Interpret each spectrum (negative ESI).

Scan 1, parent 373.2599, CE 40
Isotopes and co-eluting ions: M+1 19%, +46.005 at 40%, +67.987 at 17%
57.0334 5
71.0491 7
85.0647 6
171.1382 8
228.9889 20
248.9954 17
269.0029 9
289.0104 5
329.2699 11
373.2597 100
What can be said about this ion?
Formula: undetermined. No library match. It comes off at 6.0 min.

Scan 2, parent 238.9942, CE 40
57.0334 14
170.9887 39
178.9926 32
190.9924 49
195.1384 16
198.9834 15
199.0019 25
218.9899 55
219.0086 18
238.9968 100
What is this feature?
Formula: undetermined. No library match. The spectrum may be mixed. It comes off at 6.0 min.

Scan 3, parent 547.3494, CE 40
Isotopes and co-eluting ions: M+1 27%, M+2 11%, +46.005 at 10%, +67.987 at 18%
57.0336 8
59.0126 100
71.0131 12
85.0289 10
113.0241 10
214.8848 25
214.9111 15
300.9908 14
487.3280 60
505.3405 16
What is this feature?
Best ion formula, uncertain: C28H51O10-. This ion alone may not settle the call. It comes off at 6.0 min.

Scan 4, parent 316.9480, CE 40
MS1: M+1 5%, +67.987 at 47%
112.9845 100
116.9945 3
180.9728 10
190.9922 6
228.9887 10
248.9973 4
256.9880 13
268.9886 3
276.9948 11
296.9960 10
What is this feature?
Reads as salt cluster ion (C5HO6F6Na2-). It comes off at 6.0 min.

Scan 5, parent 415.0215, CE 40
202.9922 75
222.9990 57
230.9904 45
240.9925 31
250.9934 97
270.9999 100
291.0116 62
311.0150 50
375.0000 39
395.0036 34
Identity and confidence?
Formula candidates: C11H16N2O11PS- (score 0.24, explains 92%). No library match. The spectrum may be mixed. It comes off at 6.0 min.

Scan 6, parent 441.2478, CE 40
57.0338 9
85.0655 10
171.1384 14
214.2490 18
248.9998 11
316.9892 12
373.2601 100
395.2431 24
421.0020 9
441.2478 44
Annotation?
Formula: undetermined. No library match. The spectrum may be mixed. It comes off at 6.0 min.

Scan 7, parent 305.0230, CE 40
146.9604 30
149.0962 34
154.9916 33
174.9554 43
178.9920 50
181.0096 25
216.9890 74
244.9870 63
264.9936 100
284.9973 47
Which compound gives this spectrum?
Best ion formula, uncertain: C15H10ClO5-. This ion alone may not settle the call. The spectrum may be mixed. It comes off at 6.0 min.

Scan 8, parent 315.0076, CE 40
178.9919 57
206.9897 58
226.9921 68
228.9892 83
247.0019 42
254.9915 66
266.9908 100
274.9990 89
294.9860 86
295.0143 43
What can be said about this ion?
Reads as cobalt adduct ion (CoC7H16N2O6S-). The spectrum may be mixed. It comes off at 6.0 min.

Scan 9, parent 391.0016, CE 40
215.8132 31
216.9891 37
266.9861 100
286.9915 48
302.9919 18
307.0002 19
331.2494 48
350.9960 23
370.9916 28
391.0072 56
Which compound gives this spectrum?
Formula: undetermined. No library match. The spectrum may be mixed. It comes off at 6.0 min.

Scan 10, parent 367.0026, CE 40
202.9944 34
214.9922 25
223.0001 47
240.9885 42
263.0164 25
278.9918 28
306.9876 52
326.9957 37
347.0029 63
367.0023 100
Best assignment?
Likely metal adduct ion. The spectrum may be mixed. It comes off at 6.0 min.

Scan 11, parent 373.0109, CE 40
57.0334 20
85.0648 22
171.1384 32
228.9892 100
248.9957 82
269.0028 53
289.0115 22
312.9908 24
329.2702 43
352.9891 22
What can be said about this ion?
Formula: undetermined. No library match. The spectrum may be mixed. It comes off at 6.1 min.

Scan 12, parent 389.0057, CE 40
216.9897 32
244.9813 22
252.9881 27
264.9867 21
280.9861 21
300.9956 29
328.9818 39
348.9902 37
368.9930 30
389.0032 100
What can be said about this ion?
Losses from the precursor: C2H4O2 to 328.9818. Formula: undetermined. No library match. The spectrum may be mixed. It comes off at 6.1 min.

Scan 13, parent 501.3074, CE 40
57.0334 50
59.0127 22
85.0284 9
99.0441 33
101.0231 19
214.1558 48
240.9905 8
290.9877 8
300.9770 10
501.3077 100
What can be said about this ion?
Formula candidates: C26H45O9- (score 0.83, explains 56%). The first would be C26H46O9 as [M-H]-. Assuming C26H45O9-: fragment formulas: 101.0231 C4H5O3-, 99.0441 C5H7O2-, 85.0284 C4H5O2-, 59.0127 C2H3O2-, 57.0334 C3H5O-. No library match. The spectrum may be mixed. It comes off at 6.1 min.

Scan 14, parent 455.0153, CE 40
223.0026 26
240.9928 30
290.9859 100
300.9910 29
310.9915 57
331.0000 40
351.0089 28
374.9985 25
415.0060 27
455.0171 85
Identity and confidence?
Formula: undetermined. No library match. The spectrum may be mixed. It comes off at 6.1 min.

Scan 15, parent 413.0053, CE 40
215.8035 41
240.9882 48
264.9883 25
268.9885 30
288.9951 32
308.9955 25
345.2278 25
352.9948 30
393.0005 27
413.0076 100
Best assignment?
Likely metal adduct ion. The spectrum may be mixed. It comes off at 6.1 min.

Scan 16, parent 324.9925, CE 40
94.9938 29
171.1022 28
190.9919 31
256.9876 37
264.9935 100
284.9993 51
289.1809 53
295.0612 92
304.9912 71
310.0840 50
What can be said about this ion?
Formula: undetermined. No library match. The spectrum may be mixed. It comes off at 6.1 min.

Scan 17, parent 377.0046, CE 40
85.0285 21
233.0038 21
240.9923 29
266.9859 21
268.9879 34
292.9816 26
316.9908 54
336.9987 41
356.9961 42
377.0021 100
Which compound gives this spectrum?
Losses from the precursor: HF to 356.9961. Formula: undetermined. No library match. The spectrum may be mixed. It comes off at 6.1 min.

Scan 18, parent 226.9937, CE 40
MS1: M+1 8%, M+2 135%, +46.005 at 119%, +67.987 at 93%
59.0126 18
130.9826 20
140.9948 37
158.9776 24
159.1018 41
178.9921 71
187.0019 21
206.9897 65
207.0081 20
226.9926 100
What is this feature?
Best ion formula, uncertain: C5H2F7O2-. It comes off at 6.1 min.

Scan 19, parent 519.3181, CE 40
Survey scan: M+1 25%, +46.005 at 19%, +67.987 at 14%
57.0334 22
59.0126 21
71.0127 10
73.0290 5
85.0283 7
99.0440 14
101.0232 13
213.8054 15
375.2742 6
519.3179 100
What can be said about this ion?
Formula: undetermined. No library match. It comes off at 6.1 min.

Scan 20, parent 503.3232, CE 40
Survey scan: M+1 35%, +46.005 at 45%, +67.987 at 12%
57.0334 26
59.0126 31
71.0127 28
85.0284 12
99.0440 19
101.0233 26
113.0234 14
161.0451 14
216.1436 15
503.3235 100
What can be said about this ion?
Formula candidates: C27H43N4O5- (score 0.24, explains 80%). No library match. It comes off at 6.1 min.

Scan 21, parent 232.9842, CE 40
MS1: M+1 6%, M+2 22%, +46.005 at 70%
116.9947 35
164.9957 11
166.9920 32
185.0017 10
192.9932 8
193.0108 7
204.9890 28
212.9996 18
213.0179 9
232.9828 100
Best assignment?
Best ion formula, uncertain: C7F7O-. It comes off at 6.1 min.

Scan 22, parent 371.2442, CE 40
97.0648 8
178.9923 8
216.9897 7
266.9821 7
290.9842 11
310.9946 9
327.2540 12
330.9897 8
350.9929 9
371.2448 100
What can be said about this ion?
Formula: undetermined. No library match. The spectrum may be mixed. It comes off at 6.1 min.

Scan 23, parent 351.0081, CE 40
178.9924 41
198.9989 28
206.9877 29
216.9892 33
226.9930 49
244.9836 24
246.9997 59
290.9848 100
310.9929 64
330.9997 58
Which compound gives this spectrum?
Losses from the precursor: HF to 330.9997, C2H4O2 to 290.9848. Formula: undetermined. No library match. The spectrum may be mixed. It comes off at 6.1 min.

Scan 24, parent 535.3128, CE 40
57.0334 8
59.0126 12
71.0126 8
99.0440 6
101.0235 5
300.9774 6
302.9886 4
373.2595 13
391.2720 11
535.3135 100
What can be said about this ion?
Formula: undetermined. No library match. The spectrum may be mixed. It comes off at 6.1 min.

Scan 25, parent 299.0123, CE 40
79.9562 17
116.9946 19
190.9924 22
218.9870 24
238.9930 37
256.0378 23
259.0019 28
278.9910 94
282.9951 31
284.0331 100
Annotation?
Likely inorganic or metal-containing ion. This scan alone may not settle the call. The spectrum may be mixed. It comes off at 6.1 min.

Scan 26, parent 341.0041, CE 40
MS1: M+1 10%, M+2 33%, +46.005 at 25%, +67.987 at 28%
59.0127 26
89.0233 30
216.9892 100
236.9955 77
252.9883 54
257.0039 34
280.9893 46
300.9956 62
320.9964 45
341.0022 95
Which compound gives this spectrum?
Losses from the precursor: HF to 320.9964. Formula: undetermined. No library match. It comes off at 6.1 min.

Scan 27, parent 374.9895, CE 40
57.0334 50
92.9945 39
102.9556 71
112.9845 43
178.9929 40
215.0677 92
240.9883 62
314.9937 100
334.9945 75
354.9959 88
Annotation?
Formula: undetermined. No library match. The spectrum may be mixed. It comes off at 6.1 min.

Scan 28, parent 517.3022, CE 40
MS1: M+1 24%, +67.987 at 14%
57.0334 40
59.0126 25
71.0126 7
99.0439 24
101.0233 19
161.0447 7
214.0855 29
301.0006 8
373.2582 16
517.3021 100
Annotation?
Formula: undetermined. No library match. It comes off at 6.2 min.

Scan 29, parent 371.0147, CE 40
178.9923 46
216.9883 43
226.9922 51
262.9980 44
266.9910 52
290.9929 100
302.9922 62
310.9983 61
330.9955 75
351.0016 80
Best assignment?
Formula: undetermined. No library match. The spectrum may be mixed. It comes off at 6.2 min.

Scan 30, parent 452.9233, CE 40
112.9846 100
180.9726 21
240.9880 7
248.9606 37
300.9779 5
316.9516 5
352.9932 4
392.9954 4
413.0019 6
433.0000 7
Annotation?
Reads as salt cluster ion (C7H7O14Na6-). The spectrum may be mixed. It comes off at 6.2 min.

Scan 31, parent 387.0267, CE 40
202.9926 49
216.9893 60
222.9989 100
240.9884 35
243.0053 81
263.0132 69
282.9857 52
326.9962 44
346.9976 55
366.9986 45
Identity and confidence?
Likely metal adduct ion. The spectrum may be mixed. It comes off at 6.2 min.

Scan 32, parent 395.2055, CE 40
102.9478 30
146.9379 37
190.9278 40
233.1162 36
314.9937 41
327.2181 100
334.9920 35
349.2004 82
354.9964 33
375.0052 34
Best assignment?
Best ion formula, uncertain: C19H32NaO7-. This ion alone may not settle the call. Much of the strong signal is not assigned to this ion. The spectrum may be mixed. It comes off at 6.2 min.

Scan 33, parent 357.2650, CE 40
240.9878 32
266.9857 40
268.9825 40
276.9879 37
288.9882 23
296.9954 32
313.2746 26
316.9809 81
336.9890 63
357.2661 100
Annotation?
Formula: undetermined. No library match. The spectrum may be mixed. It comes off at 6.2 min.

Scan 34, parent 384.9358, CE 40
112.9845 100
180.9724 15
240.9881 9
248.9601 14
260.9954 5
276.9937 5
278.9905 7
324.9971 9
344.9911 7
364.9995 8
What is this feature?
Reads as salt cluster ion (C6O6F9Na2-). The spectrum may be mixed. It comes off at 6.2 min.

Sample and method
Source: Triticum aestivum
Instrument: Thermo Q Exactive HF-X Orbitrap
Study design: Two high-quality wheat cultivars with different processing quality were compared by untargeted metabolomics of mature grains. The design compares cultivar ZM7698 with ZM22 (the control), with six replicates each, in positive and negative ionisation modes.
Method: negative polarity, C18
Material: grain
Strain: Zhengmai 7698
Extract: 80% methanol
This injection: cultivar: ZM7698
Study: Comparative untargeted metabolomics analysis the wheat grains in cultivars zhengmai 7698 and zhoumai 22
